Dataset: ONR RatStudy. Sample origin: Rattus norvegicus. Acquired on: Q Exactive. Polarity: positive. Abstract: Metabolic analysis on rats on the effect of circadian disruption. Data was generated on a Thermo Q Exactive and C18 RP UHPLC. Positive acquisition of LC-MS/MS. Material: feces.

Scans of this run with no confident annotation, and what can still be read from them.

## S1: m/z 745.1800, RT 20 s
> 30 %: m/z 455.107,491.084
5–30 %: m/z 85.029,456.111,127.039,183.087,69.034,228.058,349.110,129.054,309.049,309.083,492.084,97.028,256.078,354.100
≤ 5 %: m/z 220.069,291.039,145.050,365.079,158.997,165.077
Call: Fragments with one fitting formula: 127.039 C6H7O3+, 85.029 C4H5O2+, 69.034 C4H5O+. No confident formula. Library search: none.

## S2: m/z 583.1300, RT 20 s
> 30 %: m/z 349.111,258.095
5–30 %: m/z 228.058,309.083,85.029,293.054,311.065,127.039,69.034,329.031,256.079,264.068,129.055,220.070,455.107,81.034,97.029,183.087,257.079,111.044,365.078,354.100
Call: Fragments with one fitting formula: 85.029 C4H5O2+, 81.034 C5H5O+, 69.034 C4H5O+. No confident formula. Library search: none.

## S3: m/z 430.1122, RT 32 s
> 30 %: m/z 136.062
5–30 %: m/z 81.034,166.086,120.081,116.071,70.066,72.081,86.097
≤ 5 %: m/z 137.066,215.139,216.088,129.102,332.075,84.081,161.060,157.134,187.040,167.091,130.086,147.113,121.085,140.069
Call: Tentative composition C15H21N5O8P+.
Peaks: m/z 216.088 C10H10N5O+ | m/z 166.086 C9H12NO2+ | m/z 136.062 C5H6N5+ | m/z 129.102 C6H13N2O+ | m/z 120.081 C8H10N+ | m/z 116.071 C5H10NO2+ | m/z 86.097 C5H12N+ | m/z 81.034 C5H5O+ | m/z 72.081 C4H10N+ | m/z 70.066 C4H8N+

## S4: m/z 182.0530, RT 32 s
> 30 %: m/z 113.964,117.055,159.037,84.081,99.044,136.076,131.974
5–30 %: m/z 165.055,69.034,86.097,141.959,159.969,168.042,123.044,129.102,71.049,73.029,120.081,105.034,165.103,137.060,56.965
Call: Fragments with one fitting formula: 117.055 C5H9O3+, 73.029 C3H5O2+. No confident formula. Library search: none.

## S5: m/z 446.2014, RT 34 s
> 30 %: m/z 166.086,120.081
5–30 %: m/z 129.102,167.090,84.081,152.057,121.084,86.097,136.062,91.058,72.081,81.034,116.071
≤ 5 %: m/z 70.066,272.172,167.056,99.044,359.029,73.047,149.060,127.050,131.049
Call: Fragments with one fitting formula: 120.081 C8H10N+, 116.071 C5H10NO2+, 86.097 C5H12N+, 84.081 C5H10N+, 81.034 C5H5O+, 72.081 C4H10N+. Often a marker: 120.081 (phenylalanine immonium); isomers are possible. No confident formula. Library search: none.

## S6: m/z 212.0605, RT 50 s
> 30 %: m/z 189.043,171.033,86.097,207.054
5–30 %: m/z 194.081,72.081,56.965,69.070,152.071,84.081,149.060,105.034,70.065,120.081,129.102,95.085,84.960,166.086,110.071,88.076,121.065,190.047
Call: Fragments with one fitting formula: 152.071 C8H10NO2+, 120.081 C8H10N+, 88.076 C4H10NO+, 86.097 C5H12N+, 84.081 C5H10N+, 72.081 C4H10N+, 70.065 C4H8N+, 69.070 C5H9+. Often a marker: 86.097 (leucine or isoleucine immonium); isomers are possible. No confident formula. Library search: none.

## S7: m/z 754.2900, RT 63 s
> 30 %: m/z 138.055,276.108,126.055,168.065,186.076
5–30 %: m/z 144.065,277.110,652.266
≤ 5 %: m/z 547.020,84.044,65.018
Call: [M+H-H2O]+ of C30H49N3O20; a weak lead is CC(=O)NC1C(OC2C(CO)OC(O)C(NC(C)=O)C2OC(C)C(=O)O)OC(CO)C(OC2OC(CO)C(O)C(OC(C)C(=O)O)C2NC(C)=O)C1O or something close to it.
Peaks: m/z 276.108 C11H18NO7+ | m/z 186.076 C8H12NO4+ | m/z 168.065 C8H10NO3+ | m/z 144.065 C6H10NO3+ | m/z 138.055 C7H8NO2+ | m/z 126.055 C6H8NO2+ | m/z 84.044 C4H6NO+
Candidates for C30H49N3O20 [M+H-H2O]+, with the chance of each: CC(=O)NC1C(OC2C(CO)OC(O)C(NC(C)=O)C2OC(C)C(=O)O)OC(CO)C(OC2OC(CO)C(O)C(OC(C)C(=O)O)C2NC(C)=O)C1O: 0.23 | none of these: 0.77

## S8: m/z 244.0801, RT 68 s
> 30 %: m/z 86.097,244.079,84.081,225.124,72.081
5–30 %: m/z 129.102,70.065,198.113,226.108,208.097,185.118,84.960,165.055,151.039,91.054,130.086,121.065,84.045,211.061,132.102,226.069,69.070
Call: Fragments with one fitting formula: 91.054 C7H7+, 86.097 C5H12N+, 84.081 C5H10N+, 84.045 C4H6NO+, 72.081 C4H10N+, 70.065 C4H8N+, 69.070 C5H9+. Often a marker: 86.097 (leucine or isoleucine immonium), 84.081 (lysine or pipecolate immonium), 70.065 (proline immonium); isomers are possible. No confident formula. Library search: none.

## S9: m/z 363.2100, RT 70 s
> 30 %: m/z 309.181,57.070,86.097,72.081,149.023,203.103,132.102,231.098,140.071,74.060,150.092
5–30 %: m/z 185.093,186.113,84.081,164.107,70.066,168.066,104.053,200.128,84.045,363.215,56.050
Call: C16H31N2O7+; most likely C16H30N2O7 as [M+H]+. No structure assigned.
Peaks: m/z 363.215 precursor | m/z 309.181 C16H25N2O4+ loss of 3 H2O | m/z 231.098 C9H15N2O5+ | m/z 203.103 C8H15N2O4+ | m/z 200.128 C10H18NO3+ | m/z 186.113 C9H16NO3+ | m/z 185.093 C8H13N2O3+ | m/z 168.066 C8H10NO3+ | m/z 164.107 C10H14NO+ | m/z 150.092 C9H12NO+ | m/z 149.023 C8H5O3+ | m/z 140.071 C7H10NO2+ | m/z 132.102 C6H14NO2+ | m/z 86.097 C5H12N+ | m/z 84.081 C5H10N+ | m/z 84.045 C4H6NO+ | m/z 74.060 C3H8NO+ | m/z 72.081 C4H10N+ | m/z 70.066 C4H8N+ | m/z 57.070 C4H9+ | m/z 56.050 C3H6N+

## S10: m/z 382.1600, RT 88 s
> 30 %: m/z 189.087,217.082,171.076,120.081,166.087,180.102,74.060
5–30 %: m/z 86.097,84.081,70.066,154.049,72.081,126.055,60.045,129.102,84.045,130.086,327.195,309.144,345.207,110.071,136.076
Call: [M+H]+ of C17H23N3O7; a weak lead is Asp-Thr-Phe, CC(O)C(NC(=O)C(N)CC(=O)O)C(=O)NC(Cc1ccccc1)C(=O)O or something close to it. Class: Polypeptides.
Peaks: m/z 309.144 C15H21N2O5+ loss of C2H3NO2 | m/z 217.082 C8H13N2O5+ | m/z 189.087 C7H13N2O4+ | m/z 180.102 C10H14NO2+ | m/z 171.076 C7H11N2O3+ | m/z 166.087 C9H12NO2+ | m/z 154.049 C7H8NO3+ | m/z 136.076 C8H10NO+ | m/z 130.086 C6H12NO2+ | m/z 129.102 C6H13N2O+ | m/z 126.055 C6H8NO2+ | m/z 120.081 C8H10N+ | m/z 110.071 C5H8N3+ | m/z 86.097 C5H12N+ | m/z 84.081 C5H10N+ | m/z 84.045 C4H6NO+ | m/z 74.060 C3H8NO+ | m/z 72.081 C4H10N+ | m/z 70.066 C4H8N+ | m/z 60.045 C2H6NO+
Candidates for C17H23N3O7 [M+H]+, with the chance of each: Thr-Asp-Phe, CC(O)C(N)C(=O)NC(CC(=O)O)C(=O)NC(Cc1ccccc1)C(=O)O: 0.13 | Asp-Thr-Phe, CC(O)C(NC(=O)C(N)CC(=O)O)C(=O)NC(Cc1ccccc1)C(=O)O: 0.05 | none of these: 0.82

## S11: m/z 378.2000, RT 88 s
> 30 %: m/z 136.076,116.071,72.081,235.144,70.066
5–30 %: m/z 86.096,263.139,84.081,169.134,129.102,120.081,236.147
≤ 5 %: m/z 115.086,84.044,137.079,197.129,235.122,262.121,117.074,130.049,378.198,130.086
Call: [M+H]+ of C19H27N3O5; a weak lead is Tyr-Val-Pro, CC(C)C(NC(=O)C(N)Cc1ccc(O)cc1)C(=O)N1CCCC1C(=O)O or something close to it. Class: Carboxylic acids and derivatives. A better scan would help confirm this.
Peaks: m/z 263.139 C14H19N2O3+ | m/z 235.144 C13H19N2O2+ | m/z 169.134 C9H17N2O+ | m/z 136.076 C8H10NO+ | m/z 129.102 C6H13N2O+ | m/z 120.081 C8H10N+ | m/z 116.071 C5H10NO2+ | m/z 115.086 C5H11N2O+ | m/z 86.096 C5H12N+ | m/z 84.081 C5H10N+ | m/z 84.044 C4H6NO+ | m/z 72.081 C4H10N+ | m/z 70.066 C4H8N+
Candidates for C19H27N3O5 [M+H]+, with the chance of each: Val-Tyr-Pro, CC(C)C(N)C(=O)NC(Cc1ccc(O)cc1)C(=O)N1CCCC1C(=O)O: 0.22 | Tyr-Val-Pro, CC(C)C(NC(=O)C(N)Cc1ccc(O)cc1)C(=O)N1CCCC1C(=O)O: 0.16 | none of these: 0.62

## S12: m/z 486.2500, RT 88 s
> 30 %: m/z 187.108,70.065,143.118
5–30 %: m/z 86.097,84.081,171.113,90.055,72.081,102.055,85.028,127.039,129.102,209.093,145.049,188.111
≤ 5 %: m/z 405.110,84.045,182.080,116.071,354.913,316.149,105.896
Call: Fragments with one fitting formula: 102.055 C4H8NO2+, 90.055 C3H8NO2+, 86.097 C5H12N+, 85.028 C4H5O2+, 84.081 C5H10N+, 72.081 C4H10N+, 70.065 C4H8N+. Often a marker: 86.097 (leucine or isoleucine immonium), 70.065 (proline immonium); isomers are possible. No confident formula. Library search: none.

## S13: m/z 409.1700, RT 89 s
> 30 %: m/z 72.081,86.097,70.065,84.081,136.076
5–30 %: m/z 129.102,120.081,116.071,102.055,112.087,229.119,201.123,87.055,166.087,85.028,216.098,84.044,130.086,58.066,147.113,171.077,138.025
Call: Fragments with one fitting formula: 147.113 C6H15N2O2+, 120.081 C8H10N+, 116.071 C5H10NO2+, 112.087 C5H10N3+, 102.055 C4H8NO2+, 87.055 C3H7N2O+, 86.097 C5H12N+, 85.028 C4H5O2+, 84.081 C5H10N+, 84.044 C4H6NO+, 72.081 C4H10N+, 70.065 C4H8N+, 58.066 C3H8N+. Often a marker: 120.081 (phenylalanine immonium), 86.097 (leucine or isoleucine immonium), 84.081 (lysine or pipecolate immonium); isomers are possible. No confident formula. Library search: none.

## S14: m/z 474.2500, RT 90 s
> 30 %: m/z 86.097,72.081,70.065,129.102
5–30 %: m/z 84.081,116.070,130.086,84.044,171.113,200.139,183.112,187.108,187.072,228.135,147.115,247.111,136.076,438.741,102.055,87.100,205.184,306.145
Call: Fragments with one fitting formula: 136.076 C8H10NO+, 116.070 C5H10NO2+, 102.055 C4H8NO2+, 86.097 C5H12N+, 84.081 C5H10N+, 84.044 C4H6NO+, 72.081 C4H10N+, 70.065 C4H8N+. Often a marker: 86.097 (leucine or isoleucine immonium), 84.081 (lysine or pipecolate immonium), 70.065 (proline immonium); isomers are possible. No confident formula. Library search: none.

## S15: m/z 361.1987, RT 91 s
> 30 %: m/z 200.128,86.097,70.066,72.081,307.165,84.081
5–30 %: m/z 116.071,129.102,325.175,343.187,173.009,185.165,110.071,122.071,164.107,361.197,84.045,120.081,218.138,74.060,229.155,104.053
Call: C16H29N2O7+; most likely C16H28N2O7 as [M+H]+. No structure assigned.
Peaks: m/z 361.197 precursor | m/z 343.187 C16H27N2O6+ loss of H2O | m/z 325.175 C16H25N2O5+ loss of 2 H2O | m/z 307.165 C16H23N2O4+ loss of 3 H2O | m/z 229.155 C11H21N2O3+ | m/z 218.138 C10H20NO4+ | m/z 200.128 C10H18NO3+ | m/z 185.165 C10H21N2O+ | m/z 173.009 C6H5O6+ | m/z 164.107 C10H14NO+ | m/z 129.102 C6H13N2O+ | m/z 120.081 C8H10N+ | m/z 116.071 C5H10NO2+ | m/z 86.097 C5H12N+ | m/z 84.081 C5H10N+ | m/z 84.045 C4H6NO+ | m/z 74.060 C3H8NO+ | m/z 72.081 C4H10N+ | m/z 70.066 C4H8N+

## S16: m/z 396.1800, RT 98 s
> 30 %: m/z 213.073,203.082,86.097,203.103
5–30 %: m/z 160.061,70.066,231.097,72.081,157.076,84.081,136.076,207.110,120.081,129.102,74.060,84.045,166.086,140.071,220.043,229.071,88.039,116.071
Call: Fragments with one fitting formula: 157.076 C10H9N2+, 120.081 C8H10N+, 116.071 C5H10NO2+, 88.039 C3H6NO2+, 86.097 C5H12N+, 84.081 C5H10N+, 84.045 C4H6NO+, 74.060 C3H8NO+, 72.081 C4H10N+, 70.066 C4H8N+. Often a marker: 120.081 (phenylalanine immonium), 86.097 (leucine or isoleucine immonium), 84.081 (lysine or pipecolate immonium); isomers are possible. Candidate ion formulas, none certain: C15H30N3O7S+, score 0.19. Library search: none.

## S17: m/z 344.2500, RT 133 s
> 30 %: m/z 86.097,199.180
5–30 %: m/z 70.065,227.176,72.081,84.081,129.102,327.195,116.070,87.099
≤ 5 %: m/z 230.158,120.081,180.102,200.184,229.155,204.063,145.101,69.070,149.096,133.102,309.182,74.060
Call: Fragments with one fitting formula: 116.070 C5H10NO2+, 86.097 C5H12N+, 84.081 C5H10N+, 72.081 C4H10N+, 70.065 C4H8N+. Often a marker: 86.097 (leucine or isoleucine immonium), 70.065 (proline immonium); isomers are possible. No confident formula. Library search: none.

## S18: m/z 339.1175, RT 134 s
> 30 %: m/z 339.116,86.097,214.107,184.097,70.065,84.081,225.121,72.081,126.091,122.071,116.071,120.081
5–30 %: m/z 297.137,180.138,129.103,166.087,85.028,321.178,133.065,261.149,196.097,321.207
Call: Fragments with one fitting formula: 129.103 C6H13N2O+, 122.071 C6H8N3+, 120.081 C8H10N+, 116.071 C5H10NO2+, 86.097 C5H12N+, 85.028 C4H5O2+, 84.081 C5H10N+, 72.081 C4H10N+, 70.065 C4H8N+. Often a marker: 120.081 (phenylalanine immonium), 86.097 (leucine or isoleucine immonium), 84.081 (lysine or pipecolate immonium); isomers are possible. No confident formula. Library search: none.

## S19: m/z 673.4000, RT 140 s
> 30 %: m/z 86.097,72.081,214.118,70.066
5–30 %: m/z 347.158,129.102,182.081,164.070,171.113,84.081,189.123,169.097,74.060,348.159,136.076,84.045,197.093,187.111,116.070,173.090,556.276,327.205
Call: Fragments with one fitting formula: 116.070 C5H10NO2+, 86.097 C5H12N+, 84.081 C5H10N+, 84.045 C4H6NO+, 74.060 C3H8NO+, 72.081 C4H10N+, 70.066 C4H8N+. Often a marker: 86.097 (leucine or isoleucine immonium), 70.066 (proline immonium); isomers are possible. No confident formula. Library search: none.

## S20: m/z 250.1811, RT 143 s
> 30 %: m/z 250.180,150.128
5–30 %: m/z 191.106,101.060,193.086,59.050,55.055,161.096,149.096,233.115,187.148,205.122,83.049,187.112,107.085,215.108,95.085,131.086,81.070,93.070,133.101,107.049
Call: Tentative composition C15H24NO2+.
Peaks: m/z 250.180 precursor | m/z 205.122 C13H17O2+ loss of C2H7N | m/z 191.106 C12H15O2+ loss of C3H9N | m/z 187.148 C14H19+ loss of CH5NO2 | m/z 187.112 C13H15O+ loss of C2H9NO | m/z 161.096 C11H13O+ loss of C4H11NO | m/z 150.128 C10H16N+ | m/z 149.096 C10H13O+ | m/z 133.101 C10H13+ | m/z 131.086 C10H11+ | m/z 107.085 C8H11+ | m/z 107.049 C7H7O+ | m/z 101.060 C5H9O2+ | m/z 95.085 C7H11+ | m/z 93.070 C7H9+ | m/z 83.049 C5H7O+ | m/z 81.070 C6H9+ | m/z 59.050 C3H7O+ | m/z 55.055 C4H7+
Candidates for C15H20O2 [M+NH4]+, with the chance of each: C=C1C(=O)OC2CC3(C)CCCC(=C)C3CC12: 0.26 | C=C1C(=O)OC2CC3(C)CCC=C(C)C3CC12: 0.06 | Alloalantolactone, C=C1C(=O)OC2CC3(C)CCCC(C)=C3CC12: 0.06 | none of these: 0.62

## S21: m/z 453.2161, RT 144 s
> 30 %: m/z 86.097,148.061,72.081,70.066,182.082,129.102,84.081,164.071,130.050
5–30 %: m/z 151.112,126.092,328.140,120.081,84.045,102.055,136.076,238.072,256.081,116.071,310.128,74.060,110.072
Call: Fragments with one fitting formula: 151.112 C10H15O+, 130.050 C5H8NO3+, 126.092 C7H12NO+, 120.081 C8H10N+, 116.071 C5H10NO2+, 102.055 C4H8NO2+, 86.097 C5H12N+, 84.081 C5H10N+, 84.045 C4H6NO+, 74.060 C3H8NO+, 72.081 C4H10N+, 70.066 C4H8N+. Often a marker: 120.081 (phenylalanine immonium), 86.097 (leucine or isoleucine immonium), 84.081 (lysine or pipecolate immonium); isomers are possible. No confident formula. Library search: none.

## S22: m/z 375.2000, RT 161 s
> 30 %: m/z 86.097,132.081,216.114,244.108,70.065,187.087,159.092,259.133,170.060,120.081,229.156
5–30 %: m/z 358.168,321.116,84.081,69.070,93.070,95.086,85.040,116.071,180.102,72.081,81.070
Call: Fragments with one fitting formula: 159.092 C10H11N2+, 132.081 C9H10N+, 120.081 C8H10N+, 116.071 C5H10NO2+, 95.086 C7H11+, 93.070 C7H9+, 86.097 C5H12N+, 85.040 C3H5N2O+, 84.081 C5H10N+, 81.070 C6H9+, 72.081 C4H10N+, 70.065 C4H8N+, 69.070 C5H9+. Often a marker: 159.092 (tryptophan immonium), 120.081 (phenylalanine immonium), 86.097 (leucine or isoleucine immonium); isomers are possible. No confident formula. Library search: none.
